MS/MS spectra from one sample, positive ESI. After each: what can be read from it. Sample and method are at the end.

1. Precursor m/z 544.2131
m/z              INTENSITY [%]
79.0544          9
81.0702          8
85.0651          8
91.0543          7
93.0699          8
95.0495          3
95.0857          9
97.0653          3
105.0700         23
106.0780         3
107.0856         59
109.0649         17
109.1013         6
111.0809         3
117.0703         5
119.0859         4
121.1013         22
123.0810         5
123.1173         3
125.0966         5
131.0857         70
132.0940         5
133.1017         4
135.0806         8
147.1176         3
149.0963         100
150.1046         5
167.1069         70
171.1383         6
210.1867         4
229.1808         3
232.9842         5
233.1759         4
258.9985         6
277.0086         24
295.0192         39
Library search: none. Tentative formulas, best first: C25H39NO8PS+ (score 0.11, explains 100%). Fragments with one fitting formula: 171.1383 C10H19O2+, 167.1069 C10H15O2+, 149.0963 C10H13O+, 135.0806 C9H11O+, 131.0857 C10H11+, 121.1013 C9H13+, 109.1013 C8H13+, 109.0649 C7H9O+, 107.0856 C8H11+, 105.0700 C8H9+, 95.0857 C7H11+, 93.0699 C7H9+, 91.0543 C7H7+, 85.0651 C5H9O+, 81.0702 C6H9+, 79.0544 C6H7+. Eluted at 11.1 min.

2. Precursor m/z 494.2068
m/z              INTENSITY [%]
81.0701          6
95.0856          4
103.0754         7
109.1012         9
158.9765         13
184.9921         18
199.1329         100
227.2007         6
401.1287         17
Ion C23H38Cl2NO6+, likely [M+NH4]+ of C23H34Cl2O6; structure open. Eluted at 11.0 min.
Annotated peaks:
- 81.0701: C6H9+
- 103.0754: C5H11O2+
- 109.1012: C8H13+
- 158.9765: C7H5Cl2+
- 184.9921: C9H7Cl2+
- 199.1329: C11H19O3+
- 227.2007: C14H27O2+
- 401.1287: C20H27Cl2O4+ loss of C3H11NO2

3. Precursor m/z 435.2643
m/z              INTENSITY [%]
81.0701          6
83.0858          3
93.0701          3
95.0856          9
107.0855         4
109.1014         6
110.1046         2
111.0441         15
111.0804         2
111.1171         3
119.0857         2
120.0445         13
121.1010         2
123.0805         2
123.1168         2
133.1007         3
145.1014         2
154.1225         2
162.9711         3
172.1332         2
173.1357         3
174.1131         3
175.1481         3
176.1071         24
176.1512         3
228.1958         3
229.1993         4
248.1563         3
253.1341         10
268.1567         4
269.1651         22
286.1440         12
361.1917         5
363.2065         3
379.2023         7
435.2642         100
Ion C27H35N2O3+, likely [M+H]+ of C27H34N2O3; structure open. Likely class: Benzene and substituted derivatives. Eluted at 10.9 min.
Annotated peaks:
- 81.0701: C6H9+
- 83.0858: C6H11+
- 93.0701: C7H9+
- 95.0856: C7H11+
- 107.0855: C8H11+
- 109.1014: C8H13+
- 111.0441: C6H7O2+
- 111.0804: C7H11O+
- 111.1171: C8H15+
- 119.0857: C9H11+
- 120.0445: C7H6NO+
- 121.1010: C9H13+
- 123.0805: C8H11O+
- 123.1168: C9H15+
- 133.1007: C10H13+
- 145.1014: C11H13+
- 154.1225: C9H16NO+
- 172.1332: C9H18NO2+
- 174.1131: C8H16NO3+
- 175.1481: C13H19+
- 176.1071: C11H14NO+
- 228.1958: C13H26NO2+
- 248.1563: C19H20+•
- 253.1341: C16H17N2O+ loss of C11H18O2
- 268.1567: C17H20N2O+•
- 269.1651: C17H21N2O+ loss of C10H14O2
- 286.1440: C17H20NO3+ loss of C10H15N
- 361.1917: C23H25N2O2+ loss of C4H10O
- 363.2065: C23H27N2O2+ loss of C4H8O
- 379.2023: C23H27N2O3+ loss of C4H8
- 435.2642: C27H35N2O3+ precursor

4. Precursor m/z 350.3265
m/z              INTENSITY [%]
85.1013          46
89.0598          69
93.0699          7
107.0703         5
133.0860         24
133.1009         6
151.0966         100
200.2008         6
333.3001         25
Tentatively 2-[2-(2-tridecoxyethoxy)ethoxy]ethanol, CCCCCCCCCCCCCOCCOCCOCCO or a related isomer (C19H40O4, [M+NH4]+). Eluted at 11.0 min.
Annotated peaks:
- 85.1013: C6H13+
- 93.0699: C7H9+
- 107.0703: C4H11O3+
- 133.1009: C10H13+
- 151.0966: C6H15O4+ loss of C13H29N
- 333.3001: C19H41O4+ loss of NH3
Possible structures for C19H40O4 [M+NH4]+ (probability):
- 2-[2-(2-tridecoxyethoxy)ethoxy]ethanol, CCCCCCCCCCCCCOCCOCCOCCO 56%
- none of these 44%

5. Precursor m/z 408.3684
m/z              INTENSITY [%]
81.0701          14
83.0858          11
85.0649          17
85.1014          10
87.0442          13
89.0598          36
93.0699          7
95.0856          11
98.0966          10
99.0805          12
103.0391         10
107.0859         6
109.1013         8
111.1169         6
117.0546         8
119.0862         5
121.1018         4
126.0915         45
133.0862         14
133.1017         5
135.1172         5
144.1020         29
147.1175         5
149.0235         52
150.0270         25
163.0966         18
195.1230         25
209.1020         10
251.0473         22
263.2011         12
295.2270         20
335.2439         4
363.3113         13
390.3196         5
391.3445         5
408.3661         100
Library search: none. No confident formula. Neutral losses: C2H7N to 363.3113. Fragments with one fitting formula: 163.0966 C7H15O4+, 144.1020 C7H14NO2+, 135.1172 C10H15+, 133.1017 C10H13+, 133.0862 C6H13O3+, 126.0915 C7H12NO+, 117.0546 C5H9O3+, 111.1169 C8H15+, 109.1013 C8H13+, 107.0859 C8H11+, 103.0391 C4H7O3+, 99.0805 C6H11O+, 98.0966 C6H12N+, 95.0856 C7H11+, 93.0699 C7H9+, 89.0598 C4H9O2+, 87.0442 C4H7O2+, 85.1014 C6H13+, 85.0649 C5H9O+, 83.0858 C6H11+, 81.0701 C6H9+. Often a marker: 133.0862 (polyethylene glycol unit), 89.0598 (polyethylene glycol unit); isomers are possible. Eluted at 11.0 min.

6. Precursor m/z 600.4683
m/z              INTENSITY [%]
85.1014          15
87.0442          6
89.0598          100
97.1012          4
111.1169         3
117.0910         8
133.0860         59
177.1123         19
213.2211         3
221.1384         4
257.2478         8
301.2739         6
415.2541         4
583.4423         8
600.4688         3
Tentatively CCCCCCCCCCOCC(C)OCC(C)OCCOCCOCCOCCOCCOCCOCCO or a related isomer (C30H62O10, [M+NH4]+). Eluted at 10.9 min.
Annotated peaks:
- 85.1014: C6H13+
- 87.0442: C4H7O2+
- 89.0598: C4H9O2+
- 97.1012: C7H13+
- 117.0910: C6H13O2+
- 133.0860: C6H13O3+
- 177.1123: C8H17O4+
- 221.1384: C10H21O5+
- 257.2478: C16H33O2+
- 301.2739: C18H37O3+
- 415.2541: C18H39O10+ loss of C12H27N
- 583.4423: C30H63O10+ loss of NH3
- 600.4688: C30H66NO10+ precursor
Possible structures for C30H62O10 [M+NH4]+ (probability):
- CCCCCCCCCCOCC(C)OCC(C)OCCOCCOCCOCCOCCOCCOCCO 50%
- Polidocanol, CCCCCCCCCCCCOCCOCCOCCOCCOCCOCCOCCOCCOCCO 3%
- none of these 47%

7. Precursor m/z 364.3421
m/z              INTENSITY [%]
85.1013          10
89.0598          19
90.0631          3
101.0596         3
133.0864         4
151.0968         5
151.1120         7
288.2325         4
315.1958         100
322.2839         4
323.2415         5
Ion formula probably C20H46NO4+. This scan alone may not settle the call. Some main peaks are unassigned, so the spectrum may be mixed. Eluted at 11.0 min.

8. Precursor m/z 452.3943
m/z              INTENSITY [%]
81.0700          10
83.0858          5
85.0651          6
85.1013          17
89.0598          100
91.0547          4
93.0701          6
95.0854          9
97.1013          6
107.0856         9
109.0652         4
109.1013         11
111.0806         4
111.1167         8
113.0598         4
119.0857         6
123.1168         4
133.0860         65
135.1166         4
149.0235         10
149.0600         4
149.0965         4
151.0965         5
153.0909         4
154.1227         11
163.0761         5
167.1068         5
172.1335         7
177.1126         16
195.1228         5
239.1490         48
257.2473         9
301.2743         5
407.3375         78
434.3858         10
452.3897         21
Tentatively CCCCCCCCCCCCCCOCCOCCOCCOCCOCCO or a related isomer (C24H50O6, [M+NH4]+). Likely class: Organooxygen compounds. Eluted at 11.0 min.
Annotated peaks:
- 81.0700: C6H9+
- 83.0858: C6H11+
- 85.0651: C5H9O+
- 85.1013: C6H13+
- 93.0701: C7H9+
- 95.0854: C7H11+
- 97.1013: C7H13+
- 107.0856: C8H11+
- 109.1013: C8H13+
- 111.0806: C7H11O+
- 111.1167: C8H15+
- 113.0598: C6H9O2+
- 119.0857: C9H11+
- 123.1168: C9H15+
- 135.1166: C10H15+
- 149.0965: C10H13O+
- 151.0965: C6H15O4+
- 154.1227: C9H16NO+
- 167.1068: C10H15O2+
- 172.1335: C9H18NO2+
- 195.1228: C8H19O5+
- 239.1490: C10H23O6+
- 407.3375: C22H47O6+ loss of C2H7N
- 452.3897: C24H54NO6+ precursor
Possible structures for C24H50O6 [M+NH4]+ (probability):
- CCCCCCCCCCCCCCOCCOCCOCCOCCOCCO 27%
- none of these 73%

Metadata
Source given for the study: environmental samples
MS platform: Q Exactive
Study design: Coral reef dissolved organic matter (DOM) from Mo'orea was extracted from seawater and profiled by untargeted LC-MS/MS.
Method: Q Exactive LC-MS/MS, PPL extract
Setting: coral reef, Mo'orea
Material: seawater DOM (PPL extract)
Project: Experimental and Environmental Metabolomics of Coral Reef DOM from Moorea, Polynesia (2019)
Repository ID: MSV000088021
